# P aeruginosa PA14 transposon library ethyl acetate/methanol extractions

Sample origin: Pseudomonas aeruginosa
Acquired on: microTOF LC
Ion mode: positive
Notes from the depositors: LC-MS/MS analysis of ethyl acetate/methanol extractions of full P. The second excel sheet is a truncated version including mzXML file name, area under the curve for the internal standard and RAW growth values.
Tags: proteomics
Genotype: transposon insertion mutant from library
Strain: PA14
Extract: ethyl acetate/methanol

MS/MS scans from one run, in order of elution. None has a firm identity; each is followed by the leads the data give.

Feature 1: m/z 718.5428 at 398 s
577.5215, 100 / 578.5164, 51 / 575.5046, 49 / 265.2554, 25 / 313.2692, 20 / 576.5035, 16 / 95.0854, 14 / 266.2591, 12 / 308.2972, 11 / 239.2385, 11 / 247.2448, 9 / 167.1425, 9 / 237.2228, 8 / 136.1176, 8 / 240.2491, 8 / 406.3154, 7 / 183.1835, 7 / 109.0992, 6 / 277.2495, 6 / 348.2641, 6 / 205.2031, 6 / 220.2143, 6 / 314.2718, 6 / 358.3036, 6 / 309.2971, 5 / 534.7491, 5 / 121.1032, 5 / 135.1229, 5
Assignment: Likely the lipid PE 34:1 (C39H76NO8P, [M+H]+). Estimated probability 0.71.
Peak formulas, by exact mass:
  578.5164 C36H68NO4+ (C3H9O4P lost)
  577.5215 C37H69O4+ (C2H8NO4P lost)
  575.5046 C37H67O4+ (C2H10NO4P lost)
  348.2641 C18H39NO3P+
  308.2972 C20H38NO+
  277.2495 C19H33O+
  265.2554 C18H33O+
  247.2448 C18H31+
  239.2385 C16H31O+
  237.2228 C16H29O+
  167.1425 C11H19O+
  95.0854 C7H11+

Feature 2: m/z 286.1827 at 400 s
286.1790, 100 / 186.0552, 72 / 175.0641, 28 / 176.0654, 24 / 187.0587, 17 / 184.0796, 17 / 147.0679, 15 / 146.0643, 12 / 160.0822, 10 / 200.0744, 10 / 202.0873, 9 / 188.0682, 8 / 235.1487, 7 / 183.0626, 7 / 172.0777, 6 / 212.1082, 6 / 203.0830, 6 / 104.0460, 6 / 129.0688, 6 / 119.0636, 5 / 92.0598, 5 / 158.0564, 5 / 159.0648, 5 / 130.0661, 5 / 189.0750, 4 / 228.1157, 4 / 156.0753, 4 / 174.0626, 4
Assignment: Tentative composition C18H24NO2+. Estimated probability 0.58.
Candidates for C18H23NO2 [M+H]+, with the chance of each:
  1-hydroxy-2-(non-1-en-1-yl)quinolin-4-one, CCCCCCCC=Cc1cc(=O)c2ccccc2n1O, p=0.25
  1-hydroxy-2-[(E)-non-2-enyl]quinolin-4-one, CCCCCCC=CCc1cc(=O)c2ccccc2n1O, p=0.04
  none of these, p=0.71
Peak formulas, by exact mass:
  286.1790 precursor
  212.1082 C14H14NO+ (C4H10O lost)
  202.0873 C12H12NO2+ (C6H12 lost)
  186.0552 C11H8NO2+ (C7H16 lost)
  172.0777 C11H10NO+ (C7H14O lost)
  130.0661 C9H8N+ (C9H16O2 lost)
  129.0688 C10H9+ (C8H15NO2 lost)

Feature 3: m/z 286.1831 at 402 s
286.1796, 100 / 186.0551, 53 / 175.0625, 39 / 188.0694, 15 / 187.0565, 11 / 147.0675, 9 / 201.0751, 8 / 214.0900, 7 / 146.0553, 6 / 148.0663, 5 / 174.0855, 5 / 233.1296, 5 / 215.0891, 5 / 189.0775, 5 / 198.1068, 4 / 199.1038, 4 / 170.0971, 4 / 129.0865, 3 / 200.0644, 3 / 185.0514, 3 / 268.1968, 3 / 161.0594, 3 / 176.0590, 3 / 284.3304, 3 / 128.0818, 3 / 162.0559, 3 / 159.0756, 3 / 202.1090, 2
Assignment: Probably not a sample metabolite as such: calcium adduct ion, CaC15H29NNa+. Estimated probability 0.79.

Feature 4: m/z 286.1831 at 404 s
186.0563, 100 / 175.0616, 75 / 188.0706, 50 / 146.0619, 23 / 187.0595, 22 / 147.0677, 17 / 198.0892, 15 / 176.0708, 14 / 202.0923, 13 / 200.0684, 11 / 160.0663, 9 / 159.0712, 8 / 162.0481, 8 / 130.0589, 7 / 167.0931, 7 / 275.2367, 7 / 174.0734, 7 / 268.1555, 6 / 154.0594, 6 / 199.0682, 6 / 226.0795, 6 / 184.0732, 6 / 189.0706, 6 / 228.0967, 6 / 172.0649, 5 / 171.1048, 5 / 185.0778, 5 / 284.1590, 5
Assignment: C18H24NO2+; most likely C18H23NO2 as [M+H]+. No structure assigned. Likely class: Quinolines and derivatives. This scan alone may not settle the call. Estimated probability 0.81.
Candidates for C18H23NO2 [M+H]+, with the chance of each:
  1-hydroxy-2-(non-1-en-1-yl)quinolin-4-one, CCCCCCCC=Cc1cc(=O)c2ccccc2n1O, p=0.30
  CCCCCCCC=Cc1[nH]c2ccccc2c(=O)c1O (in silico), p=0.06
  none of these, p=0.64
Peak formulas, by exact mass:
  200.0684 C12H10NO2+ (C6H14 lost)
  198.0892 C13H12NO+ (C5H12O lost)
  188.0706 C11H10NO2+ (C7H14 lost)
  186.0563 C11H8NO2+ (C7H16 lost)
  176.0708 C10H10NO2+ (C8H14 lost)

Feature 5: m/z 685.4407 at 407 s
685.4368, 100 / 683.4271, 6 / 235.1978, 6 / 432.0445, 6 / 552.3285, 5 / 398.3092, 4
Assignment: Tentative composition C42H63NaO4P+. Another ion of the same compound would help confirm this.

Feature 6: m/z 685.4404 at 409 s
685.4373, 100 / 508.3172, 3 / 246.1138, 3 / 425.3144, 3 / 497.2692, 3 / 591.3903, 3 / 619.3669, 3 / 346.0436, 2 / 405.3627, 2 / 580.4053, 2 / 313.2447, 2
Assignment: [M+Na]+ of C42H63O4P; best candidate, uncertain: Tris(2,4-di-tert-butylphenyl)phosphate, CC(C)(C)c1ccc(OP(=O)(Oc2ccc(C(C)(C)C)cc2C(C)(C)C)Oc2ccc(C(C)(C)C)cc2C(C)(C)C)c(C(C)(C)C)c1. Likely class: Organic phosphoric acids and derivatives. Another ion of the same compound would help confirm this. Estimated probability 0.62.

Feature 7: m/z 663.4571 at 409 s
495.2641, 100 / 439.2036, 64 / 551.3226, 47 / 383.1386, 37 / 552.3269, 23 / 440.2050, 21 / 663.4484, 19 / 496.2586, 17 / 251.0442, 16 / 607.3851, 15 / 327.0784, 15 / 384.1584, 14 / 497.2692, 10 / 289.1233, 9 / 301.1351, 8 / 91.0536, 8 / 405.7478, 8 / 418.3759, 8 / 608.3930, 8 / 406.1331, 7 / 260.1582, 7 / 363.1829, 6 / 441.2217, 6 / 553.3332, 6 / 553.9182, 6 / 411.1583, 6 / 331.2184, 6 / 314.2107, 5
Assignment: [M+H]+ of C42H63O4P; best candidate, uncertain: Tris(2,4-di-tert-butylphenyl)phosphate, CC(C)(C)c1ccc(OP(=O)(Oc2ccc(C(C)(C)C)cc2C(C)(C)C)Oc2ccc(C(C)(C)C)cc2C(C)(C)C)c(C(C)(C)C)c1. Likely class: Organic phosphoric acids and derivatives. Estimated probability 0.62.
Candidates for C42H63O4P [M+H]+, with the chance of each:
  Tris(2,4-di-tert-butylphenyl)phosphate, CC(C)(C)c1ccc(OP(=O)(Oc2ccc(C(C)(C)C)cc2C(C)(C)C)Oc2ccc(C(C)(C)C)cc2C(C)(C)C)c(C(C)(C)C)c1, p=0.62
  none of these, p=0.38
Peak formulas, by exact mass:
  663.4484 precursor
  607.3851 C38H56O4P+ (C4H8 lost)
  551.3226 C34H48O4P+ (C8H16 lost)
  495.2641 C30H40O4P+ (C12H24 lost)
  441.2217 C26H34O4P+
  439.2036 C26H32O4P+
  383.1386 C22H24O4P+
  251.0442 C12H12O4P+
  91.0536 C7H7+

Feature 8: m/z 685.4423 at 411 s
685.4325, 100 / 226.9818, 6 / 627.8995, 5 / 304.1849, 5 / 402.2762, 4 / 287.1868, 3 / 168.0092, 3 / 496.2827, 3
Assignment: Tentative composition C42H63NaO4P+. Another ion of the same compound would help confirm this.

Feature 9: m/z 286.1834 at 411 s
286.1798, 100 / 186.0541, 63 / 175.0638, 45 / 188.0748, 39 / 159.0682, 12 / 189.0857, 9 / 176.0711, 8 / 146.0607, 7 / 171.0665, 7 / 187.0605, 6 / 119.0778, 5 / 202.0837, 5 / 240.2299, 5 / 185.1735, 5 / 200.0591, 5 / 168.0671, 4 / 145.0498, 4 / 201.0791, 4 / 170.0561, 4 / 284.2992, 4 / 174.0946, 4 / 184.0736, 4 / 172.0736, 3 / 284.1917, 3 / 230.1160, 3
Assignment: Probably not a sample metabolite as such: calcium adduct ion, CaC14H30O3+. Estimated probability 0.54.

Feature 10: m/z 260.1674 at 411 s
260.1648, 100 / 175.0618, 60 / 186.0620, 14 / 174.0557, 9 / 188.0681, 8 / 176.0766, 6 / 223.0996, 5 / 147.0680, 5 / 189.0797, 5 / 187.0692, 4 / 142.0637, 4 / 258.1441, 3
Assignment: Probably not a sample metabolite as such: calcium adduct ion, CaC15H26N+. Estimated probability 0.73.

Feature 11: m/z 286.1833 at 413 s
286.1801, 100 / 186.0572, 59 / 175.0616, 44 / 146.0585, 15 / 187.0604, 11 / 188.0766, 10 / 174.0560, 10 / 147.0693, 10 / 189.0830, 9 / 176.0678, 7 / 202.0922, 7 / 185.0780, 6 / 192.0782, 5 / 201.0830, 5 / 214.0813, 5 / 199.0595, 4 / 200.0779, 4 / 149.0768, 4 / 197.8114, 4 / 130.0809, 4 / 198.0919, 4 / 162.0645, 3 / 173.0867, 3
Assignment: Probably not a sample metabolite as such: calcium adduct ion, CaC14H30O3+. Estimated probability 0.54.

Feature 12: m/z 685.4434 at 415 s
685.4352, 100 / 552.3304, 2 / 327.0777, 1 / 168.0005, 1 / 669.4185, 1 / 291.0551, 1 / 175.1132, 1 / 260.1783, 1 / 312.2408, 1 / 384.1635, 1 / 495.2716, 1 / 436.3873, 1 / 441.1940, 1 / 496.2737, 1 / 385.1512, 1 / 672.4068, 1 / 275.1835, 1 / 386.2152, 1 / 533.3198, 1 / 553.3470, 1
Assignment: Tentative composition C42H63NaO4P+. Another ion of the same compound would help confirm this. Estimated probability 0.76.
Peak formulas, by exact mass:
  685.4352 precursor
  495.2716 C30H40O4P+ (C12H23Na lost)
  385.1512 C20H27NaO4P+
  175.1132 C12H15O+

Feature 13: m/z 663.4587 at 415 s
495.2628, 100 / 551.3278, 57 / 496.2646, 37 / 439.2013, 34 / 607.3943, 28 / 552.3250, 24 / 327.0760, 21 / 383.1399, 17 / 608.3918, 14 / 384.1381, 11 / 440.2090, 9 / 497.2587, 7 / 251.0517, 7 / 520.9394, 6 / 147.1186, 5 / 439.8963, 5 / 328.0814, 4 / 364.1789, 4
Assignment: Likely Tris(2,4-di-tert-butylphenyl)phosphate, CC(C)(C)c1ccc(OP(=O)(Oc2ccc(C(C)(C)C)cc2C(C)(C)C)Oc2ccc(C(C)(C)C)cc2C(C)(C)C)c(C(C)(C)C)c1 (C42H63O4P, [M+H]+). Likely class: Organic phosphoric acids and derivatives. Estimated probability 0.82.
Candidates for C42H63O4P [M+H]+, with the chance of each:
  Tris(2,4-di-tert-butylphenyl)phosphate, CC(C)(C)c1ccc(OP(=O)(Oc2ccc(C(C)(C)C)cc2C(C)(C)C)Oc2ccc(C(C)(C)C)cc2C(C)(C)C)c(C(C)(C)C)c1, p=0.82
  none of these, p=0.18
Peak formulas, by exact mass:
  607.3943 C38H56O4P+ (C4H8 lost)
  551.3278 C34H48O4P+ (C8H16 lost)
  495.2628 C30H40O4P+ (C12H24 lost)
  439.2013 C26H32O4P+
  383.1399 C22H24O4P+
  327.0760 C18H16O4P+
  147.1186 C11H15+

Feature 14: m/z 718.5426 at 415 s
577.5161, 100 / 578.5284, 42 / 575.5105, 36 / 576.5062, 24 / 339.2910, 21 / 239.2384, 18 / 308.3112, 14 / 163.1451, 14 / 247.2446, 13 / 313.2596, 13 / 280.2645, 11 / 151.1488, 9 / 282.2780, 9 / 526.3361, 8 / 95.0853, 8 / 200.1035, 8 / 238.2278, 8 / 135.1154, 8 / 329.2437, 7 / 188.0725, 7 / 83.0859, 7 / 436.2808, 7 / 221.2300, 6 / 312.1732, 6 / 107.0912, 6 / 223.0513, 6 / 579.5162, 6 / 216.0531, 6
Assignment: A weak lead: PE 34:1, C39H76NO8P, [M+H]+. Estimated probability 0.69.
Peak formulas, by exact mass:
  579.5162 C33H72O5P+ (C6H5NO3 lost)
  578.5284 C33H73NO4P+ (C6H4O4 lost)
  577.5161 C37H69O4+ (C2H8NO4P lost)
  576.5062 C33H71NO4P+ (C6H6O4 lost)
  436.2808 C21H43NO6P+
  339.2910 C21H39O3+
  329.2437 C22H33O2+
  282.2780 C18H36NO+
  280.2645 C18H34NO+
  247.2446 C18H31+
  239.2384 C16H31O+
  223.0513 C11H12O3P+
  200.1035 C6H19NO4P+
  188.0725 C11H10NO2+
  151.1488 C11H19+
  135.1154 C10H15+
  95.0853 C7H11+
  83.0859 C6H11+

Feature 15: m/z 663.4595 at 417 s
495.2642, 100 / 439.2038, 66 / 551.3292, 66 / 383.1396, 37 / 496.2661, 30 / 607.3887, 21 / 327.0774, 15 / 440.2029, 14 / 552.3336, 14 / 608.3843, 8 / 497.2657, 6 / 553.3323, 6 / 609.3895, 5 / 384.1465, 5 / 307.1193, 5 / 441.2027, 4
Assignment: Tentative composition C42H64O4P+. This scan alone may not settle the call. Estimated probability 0.81.
Candidates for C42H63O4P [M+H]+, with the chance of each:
  Tris(2,4-di-tert-butylphenyl)phosphate, CC(C)(C)c1ccc(OP(=O)(Oc2ccc(C(C)(C)C)cc2C(C)(C)C)Oc2ccc(C(C)(C)C)cc2C(C)(C)C)c(C(C)(C)C)c1, p=0.31
  none of these, p=0.69
Peak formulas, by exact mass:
  607.3887 C38H56O4P+ (C4H8 lost)
  551.3292 C34H48O4P+ (C8H16 lost)
  495.2642 C30H40O4P+ (C12H24 lost)
  439.2038 C26H32O4P+
  383.1396 C22H24O4P+

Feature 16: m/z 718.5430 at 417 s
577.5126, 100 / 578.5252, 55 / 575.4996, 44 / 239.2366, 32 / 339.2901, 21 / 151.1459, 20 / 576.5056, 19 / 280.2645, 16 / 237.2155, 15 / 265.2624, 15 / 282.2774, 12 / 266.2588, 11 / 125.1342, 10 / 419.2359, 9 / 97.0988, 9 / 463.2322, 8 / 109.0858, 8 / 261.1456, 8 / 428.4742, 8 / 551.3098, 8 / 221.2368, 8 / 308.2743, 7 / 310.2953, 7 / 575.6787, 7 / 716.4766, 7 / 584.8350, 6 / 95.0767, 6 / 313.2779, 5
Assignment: Tentative composition C39H77NO8P+. Likely class: Glycerophospholipids. Estimated probability 0.88.
Peak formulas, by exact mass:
  578.5252 C33H73NO4P+ (C6H4O4 lost)
  339.2901 C21H39O3+
  282.2774 C18H36NO+
  280.2645 C18H34NO+
  261.1456 C16H21O3+
  239.2366 C16H31O+
  125.1342 C9H17+

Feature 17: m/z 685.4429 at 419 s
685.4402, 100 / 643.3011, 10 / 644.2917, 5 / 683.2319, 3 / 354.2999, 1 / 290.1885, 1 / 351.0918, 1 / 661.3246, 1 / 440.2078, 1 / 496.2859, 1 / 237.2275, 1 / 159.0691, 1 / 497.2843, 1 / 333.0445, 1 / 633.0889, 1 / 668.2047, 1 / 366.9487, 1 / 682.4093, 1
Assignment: Ion formula C42H63NaO4P+; adduct and structure open. Another ion of the same compound would help confirm this.

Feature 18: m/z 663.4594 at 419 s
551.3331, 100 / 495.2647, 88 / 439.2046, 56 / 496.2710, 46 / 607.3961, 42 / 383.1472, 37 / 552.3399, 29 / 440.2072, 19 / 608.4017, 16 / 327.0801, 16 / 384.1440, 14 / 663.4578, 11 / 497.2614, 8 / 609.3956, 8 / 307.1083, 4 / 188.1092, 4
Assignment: Likely Tris(2,4-di-tert-butylphenyl)phosphate, CC(C)(C)c1ccc(OP(=O)(Oc2ccc(C(C)(C)C)cc2C(C)(C)C)Oc2ccc(C(C)(C)C)cc2C(C)(C)C)c(C(C)(C)C)c1 (C42H63O4P, [M+H]+). Likely class: Organic phosphoric acids and derivatives. Estimated probability 0.81.
Candidates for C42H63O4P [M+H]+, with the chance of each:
  Tris(2,4-di-tert-butylphenyl)phosphate, CC(C)(C)c1ccc(OP(=O)(Oc2ccc(C(C)(C)C)cc2C(C)(C)C)Oc2ccc(C(C)(C)C)cc2C(C)(C)C)c(C(C)(C)C)c1, p=0.81
  none of these, p=0.19
Peak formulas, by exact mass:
  663.4578 precursor
  607.3961 C38H56O4P+ (C4H8 lost)
  551.3331 C34H48O4P+ (C8H16 lost)
  495.2647 C30H40O4P+ (C12H24 lost)
  439.2046 C26H32O4P+

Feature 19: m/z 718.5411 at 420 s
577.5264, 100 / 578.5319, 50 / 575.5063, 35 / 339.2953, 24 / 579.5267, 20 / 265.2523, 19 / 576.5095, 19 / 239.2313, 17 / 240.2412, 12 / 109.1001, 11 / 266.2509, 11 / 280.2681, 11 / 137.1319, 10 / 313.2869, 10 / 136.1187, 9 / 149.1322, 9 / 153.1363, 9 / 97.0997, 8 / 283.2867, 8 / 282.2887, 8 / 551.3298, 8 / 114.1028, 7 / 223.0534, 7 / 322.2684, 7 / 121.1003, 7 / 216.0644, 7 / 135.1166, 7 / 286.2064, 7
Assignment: C39H77NO8P+; most likely C39H76NO8P as [M+H]+. No structure assigned. Likely class: Glycerophospholipids. Estimated probability 0.93.
Peak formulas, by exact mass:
  578.5319 C33H73NO4P+ (C6H4O4 lost)
  577.5264 C34H74O4P+ (C5H3NO4 lost)
  576.5095 C33H71NO4P+ (C6H6O4 lost)
  575.5063 C37H67O4+ (C2H10NO4P lost)
  313.2869 C23H37+
  266.2509 C17H32NO+
  265.2523 C18H33O+
  149.1322 C11H17+
  137.1319 C10H17+
  135.1166 C10H15+
  121.1003 C9H13+
  109.1001 C8H13+
  97.0997 C7H13+
